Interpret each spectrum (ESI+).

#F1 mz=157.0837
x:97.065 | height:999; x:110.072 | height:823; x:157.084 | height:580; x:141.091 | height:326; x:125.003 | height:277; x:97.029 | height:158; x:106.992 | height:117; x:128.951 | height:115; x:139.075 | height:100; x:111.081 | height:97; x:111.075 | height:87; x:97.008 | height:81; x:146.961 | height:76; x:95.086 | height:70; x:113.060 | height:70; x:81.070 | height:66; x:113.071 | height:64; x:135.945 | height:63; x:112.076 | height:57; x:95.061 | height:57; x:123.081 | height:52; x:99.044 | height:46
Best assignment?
Best ion formula, uncertain: C6H14NaO3+. This spectrum alone may not be enough to confirm it. tR 45 s.

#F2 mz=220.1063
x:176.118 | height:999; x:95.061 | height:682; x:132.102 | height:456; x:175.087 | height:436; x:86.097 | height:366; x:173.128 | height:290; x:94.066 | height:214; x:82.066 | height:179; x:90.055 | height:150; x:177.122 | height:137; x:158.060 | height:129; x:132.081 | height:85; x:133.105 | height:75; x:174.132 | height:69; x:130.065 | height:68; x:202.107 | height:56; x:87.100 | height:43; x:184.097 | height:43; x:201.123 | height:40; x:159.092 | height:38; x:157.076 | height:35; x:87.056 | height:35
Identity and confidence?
Best ion formula, uncertain: C11H14N3O2+. This spectrum alone may not be enough to confirm it. Estimated probability 0.80. tR 37 s.
Peak assignments: 82.066 C5H8N+; 90.055 C3H8NO2+; 94.066 C6H8N+; 95.061 C5H7N2+; 130.065 C9H8N+ loss of C2H6N2O2; 132.081 C9H10N+ loss of C2H4N2O2; 158.060 C10H8NO+ loss of CH6N2O; 175.087 C10H11N2O+ loss of CH3NO; 176.118 C10H14N3+ loss of CO2

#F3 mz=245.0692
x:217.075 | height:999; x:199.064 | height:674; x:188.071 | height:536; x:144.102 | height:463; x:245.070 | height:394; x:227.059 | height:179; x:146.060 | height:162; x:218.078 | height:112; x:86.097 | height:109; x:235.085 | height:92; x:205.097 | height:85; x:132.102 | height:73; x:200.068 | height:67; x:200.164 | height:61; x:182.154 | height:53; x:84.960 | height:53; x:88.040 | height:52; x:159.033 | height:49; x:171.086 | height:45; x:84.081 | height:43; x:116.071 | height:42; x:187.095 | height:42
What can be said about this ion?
Likely calcium adduct ion: CaC10H16NO2Na+. Estimated probability 0.51. tR 61 s.

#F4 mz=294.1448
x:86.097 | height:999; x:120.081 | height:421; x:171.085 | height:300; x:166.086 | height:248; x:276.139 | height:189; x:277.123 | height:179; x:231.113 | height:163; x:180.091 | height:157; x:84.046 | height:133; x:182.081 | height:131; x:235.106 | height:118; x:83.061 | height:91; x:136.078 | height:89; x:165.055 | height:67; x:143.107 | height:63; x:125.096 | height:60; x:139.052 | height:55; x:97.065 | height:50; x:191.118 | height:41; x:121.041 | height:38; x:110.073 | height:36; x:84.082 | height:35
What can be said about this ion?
Tentatively Gln-Phe, NC(=O)CCC(N)C(=O)NC(Cc1ccccc1)C(=O)O or a related isomer (C14H19N3O4, [M+H]+). Class: Carboxylic acids and derivatives. Estimated probability 0.51. tR 58 s.
Peak assignments: 83.061 C4H7N2+; 86.097 C5H12N+; 97.065 C6H9O+; 120.081 C8H10N+; 125.096 C8H13O+; 143.107 C8H15O2+; 165.055 C9H9O3+; 166.086 C9H12NO2+; 182.081 C9H12NO3+; 191.118 C11H15N2O+; 231.113 C13H15N2O2+ loss of CH5NO2
Candidates for C14H19N3O4 [M+H]+, with the chance of each: Gln-Phe, NC(=O)CCC(N)C(=O)NC(Cc1ccccc1)C(=O)O (38%); something else (62%)

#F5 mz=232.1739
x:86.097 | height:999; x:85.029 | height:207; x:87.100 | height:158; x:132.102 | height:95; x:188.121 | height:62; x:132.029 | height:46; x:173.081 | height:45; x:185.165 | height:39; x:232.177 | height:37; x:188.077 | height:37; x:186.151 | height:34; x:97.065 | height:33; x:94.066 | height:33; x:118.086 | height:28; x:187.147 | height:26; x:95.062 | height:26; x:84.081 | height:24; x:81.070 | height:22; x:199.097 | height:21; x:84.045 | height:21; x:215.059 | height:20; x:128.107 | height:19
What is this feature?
C11H23N2O3+; most likely C11H22N2O3 as [M+H]+. No structure assigned. Class: Carboxylic acids and derivatives. What was isolated is the M+1 isotope of that ion. Estimated probability 0.93. tR 48 s.

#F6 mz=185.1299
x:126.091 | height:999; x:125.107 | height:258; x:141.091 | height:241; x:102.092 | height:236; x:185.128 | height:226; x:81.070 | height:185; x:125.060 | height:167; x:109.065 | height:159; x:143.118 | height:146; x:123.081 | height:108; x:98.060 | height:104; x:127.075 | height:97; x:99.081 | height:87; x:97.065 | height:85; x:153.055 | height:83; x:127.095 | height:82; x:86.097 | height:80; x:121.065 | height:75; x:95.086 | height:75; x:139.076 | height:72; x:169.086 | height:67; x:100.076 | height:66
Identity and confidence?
C9H17N2O2+; most likely C9H16N2O2 as [M+H]+. No structure assigned. Estimated probability 0.88. tR 41 s.
Peak assignments: 81.070 C6H9+; 86.097 C5H12N+ loss of C4H5NO2; 95.086 C7H11+ loss of C2H6N2O2; 97.065 C6H9O+ loss of C3H8N2O; 98.060 C5H8NO+ loss of C4H9NO; 99.081 C6H11O+ loss of C3H6N2O; 100.076 C5H10NO+ loss of C4H7NO; 102.092 C5H12NO+ loss of C4H5NO; 109.065 C7H9O+ loss of C2H8N2O; 121.065 C8H9O+ loss of CH8N2O; 123.081 C8H11O+ loss of CH6N2O; 125.060 C7H9O2+ loss of C2H8N2; 125.107 C7H13N2+ loss of C2H4O2; 126.091 C7H12NO+ loss of C2H5NO; 127.075 C7H11O2+ loss of C2H6N2; 139.076 C8H11O2+ loss of CH6N2; 141.091 C8H13O2+ loss of CH4N2; 143.118 C7H15N2O+ loss of C2H2O; 185.128 C9H17N2O2+ (precursor)
Candidates for C9H16N2O2 [M+H]+, with the chance of each: N-[3-(2-oxopyrrolidin-1-yl)propyl]acetamide, CC(=O)NCCCN1CCCC1=O (10%); something else (90%)

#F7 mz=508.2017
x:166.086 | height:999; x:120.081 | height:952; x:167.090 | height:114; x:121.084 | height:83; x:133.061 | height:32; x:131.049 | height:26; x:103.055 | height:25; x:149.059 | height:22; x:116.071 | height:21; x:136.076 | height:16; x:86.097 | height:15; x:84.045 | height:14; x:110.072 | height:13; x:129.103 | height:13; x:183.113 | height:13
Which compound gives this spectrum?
Best ion formula, uncertain: C21H34NO13+. This ion alone may not settle the call. Estimated probability 0.74. tR 37 s.
Peak assignments: 120.081 C8H10N+; 166.086 C9H12NO2+

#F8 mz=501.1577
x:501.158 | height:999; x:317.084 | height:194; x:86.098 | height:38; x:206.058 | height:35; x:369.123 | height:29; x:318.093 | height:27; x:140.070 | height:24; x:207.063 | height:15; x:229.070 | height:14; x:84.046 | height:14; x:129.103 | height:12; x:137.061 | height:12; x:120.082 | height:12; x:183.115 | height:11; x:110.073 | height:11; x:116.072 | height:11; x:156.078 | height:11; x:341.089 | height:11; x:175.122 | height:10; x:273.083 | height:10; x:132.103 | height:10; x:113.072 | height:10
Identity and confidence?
By mass alone: 137.061 C8H9O2+, 116.072 C5H10NO2+. tR 41 s.

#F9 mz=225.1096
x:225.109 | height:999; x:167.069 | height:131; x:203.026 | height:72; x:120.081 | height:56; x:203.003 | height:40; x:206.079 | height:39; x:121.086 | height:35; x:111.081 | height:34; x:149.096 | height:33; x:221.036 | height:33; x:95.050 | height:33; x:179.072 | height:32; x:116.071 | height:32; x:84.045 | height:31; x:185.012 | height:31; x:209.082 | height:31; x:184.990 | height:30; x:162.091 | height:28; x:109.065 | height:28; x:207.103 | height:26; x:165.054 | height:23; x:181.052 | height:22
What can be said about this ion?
By mass alone: 121.086 C5H13O3+, 120.081 C8H10N+, 116.071 C5H10NO2+, 111.081 C7H11O+. Commonly read as 120.081 (phenylalanine immonium), though other structures fit. tR 51 s.

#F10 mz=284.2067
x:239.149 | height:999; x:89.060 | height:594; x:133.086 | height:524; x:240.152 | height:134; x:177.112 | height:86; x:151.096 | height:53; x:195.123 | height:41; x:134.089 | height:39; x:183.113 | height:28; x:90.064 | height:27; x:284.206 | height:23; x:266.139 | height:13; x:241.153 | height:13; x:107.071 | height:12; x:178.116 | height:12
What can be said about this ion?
Tentatively 3,6,9,12,15-Pentaoxaheptadecan-1-ol, CCOCCOCCOCCOCCOCCO (C12H26O6, [M+NH4]+). Class: Organooxygen compounds. Estimated probability 0.55. tR 43 s.
Peak assignments: 89.060 C4H9O2+; 133.086 C6H13O3+; 151.096 C6H15O4+; 195.123 C8H19O5+ loss of C4H11NO; 239.149 C10H23O6+ loss of C2H7N; 284.206 C12H30NO6+ (precursor)
Candidates for C12H26O6 [M+NH4]+, with the chance of each: 3,6,9,12,15-Pentaoxaheptadecan-1-ol, CCOCCOCCOCCOCCOCCO (55%); something else (45%)

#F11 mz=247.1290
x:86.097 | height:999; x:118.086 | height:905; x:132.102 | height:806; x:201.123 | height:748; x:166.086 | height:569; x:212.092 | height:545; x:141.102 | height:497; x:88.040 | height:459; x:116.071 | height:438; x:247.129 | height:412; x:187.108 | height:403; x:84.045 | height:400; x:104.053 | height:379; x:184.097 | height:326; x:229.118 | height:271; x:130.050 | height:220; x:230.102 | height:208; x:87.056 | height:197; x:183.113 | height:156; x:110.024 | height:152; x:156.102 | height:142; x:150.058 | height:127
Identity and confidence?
C10H19N2O5+; most likely C10H18N2O5 as [M+H]+. No structure assigned. Class: Carboxylic acids and derivatives. Estimated probability 0.97. tR 37 s.
Peak assignments: 84.045 C4H6NO+; 86.097 C5H12N+; 87.056 C3H7N2O+; 88.040 C3H6NO2+; 110.024 C5H4NO2+; 116.071 C5H10NO2+; 118.086 C5H12NO2+; 130.050 C5H8NO3+; 132.102 C6H14NO2+; 141.102 C7H13N2O+; 156.102 C8H14NO2+ loss of C2H5NO3; 166.086 C9H12NO2+ loss of CH7NO3; 183.113 C9H15N2O2+ loss of CH2O2 + H2O; 184.097 C9H14NO3+ loss of CH5NO2; 187.108 C8H15N2O3+ loss of C2H4O2; 201.123 C9H17N2O3+ loss of CH2O2; 212.092 C10H14NO4+ loss of H2O + NH3; 229.118 C10H17N2O4+ loss of H2O; 230.102 C10H16NO5+ loss of NH3; 247.129 C10H19N2O5+ (precursor)
Candidates for C10H18N2O5 [M+H]+, with the chance of each: aspartylleucine, CC(C)CC(NC(=O)C(N)CC(=O)O)C(=O)O (30%); Asp-Ile, CCC(C)C(NC(=O)C(N)CC(=O)O)C(=O)O (23%); something else (47%)

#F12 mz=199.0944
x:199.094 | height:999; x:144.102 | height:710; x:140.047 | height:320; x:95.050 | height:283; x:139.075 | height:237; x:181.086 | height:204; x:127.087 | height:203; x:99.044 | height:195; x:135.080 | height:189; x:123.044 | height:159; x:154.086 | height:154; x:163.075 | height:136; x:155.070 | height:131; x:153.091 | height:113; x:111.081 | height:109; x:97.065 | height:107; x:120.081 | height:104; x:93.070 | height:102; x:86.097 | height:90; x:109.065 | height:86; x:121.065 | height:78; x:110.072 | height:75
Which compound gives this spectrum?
By mass alone: 120.081 C8H10N+. tR 45 s.

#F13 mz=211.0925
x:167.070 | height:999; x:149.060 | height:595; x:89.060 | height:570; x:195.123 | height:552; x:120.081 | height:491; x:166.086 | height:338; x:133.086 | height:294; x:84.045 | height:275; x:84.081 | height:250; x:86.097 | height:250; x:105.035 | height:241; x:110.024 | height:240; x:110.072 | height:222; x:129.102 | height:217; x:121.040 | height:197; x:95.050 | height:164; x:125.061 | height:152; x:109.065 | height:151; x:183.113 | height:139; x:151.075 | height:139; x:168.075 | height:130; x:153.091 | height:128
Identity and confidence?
By mass alone: 95.050 C6H7O+, 86.097 C5H12N+, 84.081 C5H10N+, 84.045 C4H6NO+. Commonly read as 86.097 (leucine or isoleucine immonium), 84.081 (lysine or pipecolate immonium), 84.045 (glutamate or glutamine fragment), though other structures fit. tR 40 s.

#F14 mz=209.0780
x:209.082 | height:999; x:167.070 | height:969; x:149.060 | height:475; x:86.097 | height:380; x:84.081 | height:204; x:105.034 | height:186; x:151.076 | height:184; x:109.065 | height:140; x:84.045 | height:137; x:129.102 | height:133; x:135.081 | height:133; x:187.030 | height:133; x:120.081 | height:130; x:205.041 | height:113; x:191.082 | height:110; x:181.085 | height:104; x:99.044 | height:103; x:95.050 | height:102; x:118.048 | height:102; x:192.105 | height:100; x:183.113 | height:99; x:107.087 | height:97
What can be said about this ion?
By mass alone: 109.065 C7H9O+, 99.044 C5H7O2+, 95.050 C6H7O+. tR 56 s.

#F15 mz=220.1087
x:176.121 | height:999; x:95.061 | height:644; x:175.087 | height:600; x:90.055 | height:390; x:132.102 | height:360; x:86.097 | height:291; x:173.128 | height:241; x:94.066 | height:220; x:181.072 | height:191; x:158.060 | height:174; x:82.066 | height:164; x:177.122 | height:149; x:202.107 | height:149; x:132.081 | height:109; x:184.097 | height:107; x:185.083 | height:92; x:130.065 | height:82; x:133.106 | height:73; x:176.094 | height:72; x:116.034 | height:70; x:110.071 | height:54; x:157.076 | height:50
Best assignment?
C11H14N3O2+; most likely C11H13N3O2 as [M+H]+. No structure assigned. tR 42 s.

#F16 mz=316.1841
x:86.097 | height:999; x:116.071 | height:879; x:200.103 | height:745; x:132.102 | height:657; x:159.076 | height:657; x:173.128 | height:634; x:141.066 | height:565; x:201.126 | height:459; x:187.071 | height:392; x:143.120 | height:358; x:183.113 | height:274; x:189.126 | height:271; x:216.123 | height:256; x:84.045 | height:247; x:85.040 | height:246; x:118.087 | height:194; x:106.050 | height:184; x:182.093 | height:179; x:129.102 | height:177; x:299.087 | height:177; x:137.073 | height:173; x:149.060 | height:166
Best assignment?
By mass alone: 118.087 C5H12NO2+, 116.071 C5H10NO2+, 106.050 C3H8NO3+, 86.097 C5H12N+, 85.040 C3H5N2O+, 84.045 C4H6NO+. Commonly read as 86.097 (leucine or isoleucine immonium), 84.045 (glutamate or glutamine fragment), though other structures fit. tR 54 s.

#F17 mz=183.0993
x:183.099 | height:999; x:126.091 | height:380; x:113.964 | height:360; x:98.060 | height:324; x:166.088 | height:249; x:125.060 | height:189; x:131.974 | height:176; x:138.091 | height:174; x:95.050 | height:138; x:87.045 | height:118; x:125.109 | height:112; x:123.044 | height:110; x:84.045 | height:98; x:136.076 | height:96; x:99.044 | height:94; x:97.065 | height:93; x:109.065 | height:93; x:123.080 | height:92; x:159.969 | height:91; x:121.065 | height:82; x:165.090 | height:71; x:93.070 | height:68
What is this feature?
The ion is C6H11N6O+. tR 48 s.

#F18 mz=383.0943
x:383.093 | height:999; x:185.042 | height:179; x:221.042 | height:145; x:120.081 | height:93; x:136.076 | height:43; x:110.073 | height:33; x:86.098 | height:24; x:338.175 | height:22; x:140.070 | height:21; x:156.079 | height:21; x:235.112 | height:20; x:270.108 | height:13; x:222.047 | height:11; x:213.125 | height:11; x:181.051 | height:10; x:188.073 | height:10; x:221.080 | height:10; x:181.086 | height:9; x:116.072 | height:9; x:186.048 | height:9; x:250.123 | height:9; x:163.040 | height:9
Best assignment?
Mass differences fit C6H10O5 to 221.042. By mass alone: 120.081 C8H10N+. Commonly read as 120.081 (phenylalanine immonium), though other structures fit. tR 63 s.

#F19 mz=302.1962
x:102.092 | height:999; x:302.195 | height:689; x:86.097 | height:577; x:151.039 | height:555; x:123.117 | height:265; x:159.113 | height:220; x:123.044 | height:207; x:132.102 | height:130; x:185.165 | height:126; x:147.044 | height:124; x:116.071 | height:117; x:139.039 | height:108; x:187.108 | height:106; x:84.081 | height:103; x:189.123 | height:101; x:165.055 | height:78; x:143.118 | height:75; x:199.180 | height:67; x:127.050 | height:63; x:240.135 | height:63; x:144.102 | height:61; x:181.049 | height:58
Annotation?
Tentatively CC1(C)CC(OC(=O)CCC(=O)O)CC(C)(C)N1CCO (C15H27NO5, [M+H]+). This scan alone may not settle the call. Estimated probability 0.66. tR 51 s.
Peak assignments: 84.081 C5H10N+; 86.097 C5H12N+; 102.092 C5H12NO+; 116.071 C5H10NO2+; 123.044 C7H7O2+; 123.117 C9H15+; 132.102 C6H14NO2+; 139.039 C7H7O3+; 144.102 C7H14NO2+; 147.044 C9H7O2+; 151.039 C8H7O3+; 165.055 C9H9O3+; 302.195 C15H28NO5+ (precursor)
Candidates for C15H27NO5 [M+H]+, with the chance of each: CC1(C)CC(OC(=O)CCC(=O)O)CC(C)(C)N1CCO (66%); something else (34%)

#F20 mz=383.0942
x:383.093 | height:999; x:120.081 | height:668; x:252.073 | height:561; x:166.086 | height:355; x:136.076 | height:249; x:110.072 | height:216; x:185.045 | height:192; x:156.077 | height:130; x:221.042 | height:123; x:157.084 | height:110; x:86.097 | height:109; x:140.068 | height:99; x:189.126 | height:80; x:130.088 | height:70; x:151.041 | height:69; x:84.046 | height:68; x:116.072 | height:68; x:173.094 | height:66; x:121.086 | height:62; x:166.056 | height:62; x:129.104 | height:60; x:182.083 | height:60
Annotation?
Mass differences fit C6H10O5 to 221.042. By mass alone: 156.077 C6H10N3O2+, 120.081 C8H10N+, 86.097 C5H12N+. Commonly read as 120.081 (phenylalanine immonium), though other structures fit. tR 41 s.

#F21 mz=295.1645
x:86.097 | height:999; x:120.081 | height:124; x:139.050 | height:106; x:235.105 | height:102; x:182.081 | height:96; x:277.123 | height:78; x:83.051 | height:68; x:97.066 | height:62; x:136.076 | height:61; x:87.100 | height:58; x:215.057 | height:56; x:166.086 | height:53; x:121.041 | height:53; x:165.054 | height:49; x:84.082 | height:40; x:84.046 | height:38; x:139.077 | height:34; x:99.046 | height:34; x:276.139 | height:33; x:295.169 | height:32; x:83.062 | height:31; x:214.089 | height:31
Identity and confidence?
Best ion formula, uncertain: C15H23N2O4+. This spectrum alone may not be enough to confirm it. Estimated probability 0.59. tR 54 s.
Peak assignments: 86.097 C5H12N+; 120.081 C8H10N+; 136.076 C8H10NO+; 139.050 C6H7N2O2+; 165.054 C9H9O3+; 166.086 C9H12NO2+; 182.081 C9H12NO3+; 295.169 C15H23N2O4+ (precursor)

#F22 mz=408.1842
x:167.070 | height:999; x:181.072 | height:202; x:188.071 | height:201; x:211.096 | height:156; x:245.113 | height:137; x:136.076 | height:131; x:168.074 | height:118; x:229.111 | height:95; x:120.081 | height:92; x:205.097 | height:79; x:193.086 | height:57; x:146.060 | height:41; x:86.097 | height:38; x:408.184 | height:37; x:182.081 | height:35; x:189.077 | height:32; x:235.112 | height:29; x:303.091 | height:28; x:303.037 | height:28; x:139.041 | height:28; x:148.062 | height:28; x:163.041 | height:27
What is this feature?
The ion is C17H30NO10+. This scan alone may not settle the call. Estimated probability 0.95. tR 53 s.
Peak assignments: 167.070 C9H11O3+; 181.072 C6H13O6+; 188.071 C11H10NO2+; 193.086 C11H13O3+; 211.096 C11H15O4+; 408.184 C17H30NO10+ (precursor)

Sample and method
Listed for the study as a whole: Homo sapiens, environmental samples
MS platform: Orbitrap (Q-Exactive)
Study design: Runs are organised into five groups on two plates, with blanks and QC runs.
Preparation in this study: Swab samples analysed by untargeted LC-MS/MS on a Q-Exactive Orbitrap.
Sample metadata: material: swab
Repository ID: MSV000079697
